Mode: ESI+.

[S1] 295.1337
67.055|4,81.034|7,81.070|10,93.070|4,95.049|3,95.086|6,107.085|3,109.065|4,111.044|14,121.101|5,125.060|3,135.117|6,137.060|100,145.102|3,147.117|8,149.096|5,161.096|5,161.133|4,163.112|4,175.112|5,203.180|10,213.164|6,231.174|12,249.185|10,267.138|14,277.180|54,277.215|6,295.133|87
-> Precursor loses CO to 267.138. Small ions: 147.117 C11H15+, 121.101 C9H13+, 111.044 C6H7O2+, 95.086 C7H11+, 81.070 C6H9+, 81.034 C5H5O+. Formula: undetermined. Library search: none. Retention time: 567 s.

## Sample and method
MS platform: Q Exactive
Extract: methanol-water 1:1
Material: Ketchup
Method: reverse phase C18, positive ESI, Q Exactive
Data set: Burger ingredients common human diet
Repository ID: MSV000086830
